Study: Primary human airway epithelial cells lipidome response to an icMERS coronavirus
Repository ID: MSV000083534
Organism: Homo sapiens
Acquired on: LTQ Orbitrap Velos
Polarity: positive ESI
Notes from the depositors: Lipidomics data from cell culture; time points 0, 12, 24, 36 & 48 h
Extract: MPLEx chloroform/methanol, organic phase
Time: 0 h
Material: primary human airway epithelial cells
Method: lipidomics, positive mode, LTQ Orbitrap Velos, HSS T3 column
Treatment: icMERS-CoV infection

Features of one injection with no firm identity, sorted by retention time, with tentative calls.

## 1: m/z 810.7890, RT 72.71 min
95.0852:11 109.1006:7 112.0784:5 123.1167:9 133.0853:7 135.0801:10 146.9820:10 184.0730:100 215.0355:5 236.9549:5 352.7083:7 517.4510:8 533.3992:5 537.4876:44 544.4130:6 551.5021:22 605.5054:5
Small ions: 135.0801 C9H11O+, 123.1167 C9H15+, 95.0852 C7H11+.

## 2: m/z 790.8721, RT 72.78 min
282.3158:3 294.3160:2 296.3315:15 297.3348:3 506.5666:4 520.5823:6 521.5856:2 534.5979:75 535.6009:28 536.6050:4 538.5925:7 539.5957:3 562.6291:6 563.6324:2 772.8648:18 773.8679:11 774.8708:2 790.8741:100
Neutral losses: H2O to 772.8648. Ion C54H112NO+, likely [M+H]+ of C54H111NO; structure open.
Possible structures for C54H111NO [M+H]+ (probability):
- N,N-dioctadecyloctadecan-1-amine oxide, CCCCCCCCCCCCCCCCCC[N+]([O-])(CCCCCCCCCCCCCCCCCC)CCCCCCCCCCCCCCCCCC, p=47%
- other, p=53%

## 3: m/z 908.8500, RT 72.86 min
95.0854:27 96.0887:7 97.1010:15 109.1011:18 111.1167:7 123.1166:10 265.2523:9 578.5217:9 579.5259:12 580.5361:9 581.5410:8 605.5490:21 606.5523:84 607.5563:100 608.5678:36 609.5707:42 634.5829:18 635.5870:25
Small ions: 109.1011 C8H13+, 97.1010 C7H13+, 95.0854 C7H11+.

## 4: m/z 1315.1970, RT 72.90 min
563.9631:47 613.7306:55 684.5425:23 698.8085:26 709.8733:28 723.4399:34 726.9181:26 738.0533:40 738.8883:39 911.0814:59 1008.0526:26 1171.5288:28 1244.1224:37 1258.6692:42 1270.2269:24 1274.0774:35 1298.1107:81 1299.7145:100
Best ion formula, uncertain: C90H156NO4+. This ion alone may not settle the call. Some main peaks are unassigned, so the spectrum may be mixed.

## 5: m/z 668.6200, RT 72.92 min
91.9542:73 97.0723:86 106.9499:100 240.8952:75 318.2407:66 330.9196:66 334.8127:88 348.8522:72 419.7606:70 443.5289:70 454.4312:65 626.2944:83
Likely inorganic or metal-containing ion.

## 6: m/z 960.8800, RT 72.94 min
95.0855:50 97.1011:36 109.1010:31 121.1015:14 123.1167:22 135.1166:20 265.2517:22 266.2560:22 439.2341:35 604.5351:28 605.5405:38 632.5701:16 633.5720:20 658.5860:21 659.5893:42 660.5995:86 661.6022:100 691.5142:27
Small ions: 109.1010 C8H13+, 97.1011 C7H13+, 95.0855 C7H11+.

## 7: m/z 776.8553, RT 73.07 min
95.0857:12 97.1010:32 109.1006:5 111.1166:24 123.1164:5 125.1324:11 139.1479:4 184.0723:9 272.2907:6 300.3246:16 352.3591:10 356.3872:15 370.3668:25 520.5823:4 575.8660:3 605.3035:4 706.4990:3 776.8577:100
Small ions: 111.1166 C8H15+, 97.1010 C7H13+, 95.0857 C7H11+.

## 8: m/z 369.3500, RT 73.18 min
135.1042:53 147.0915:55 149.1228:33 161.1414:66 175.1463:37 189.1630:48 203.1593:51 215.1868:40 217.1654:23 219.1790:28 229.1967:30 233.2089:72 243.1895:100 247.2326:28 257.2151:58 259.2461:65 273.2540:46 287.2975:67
The ion is C27H45+. This scan alone may not settle the call. Some main peaks are unassigned, so the spectrum may be mixed.
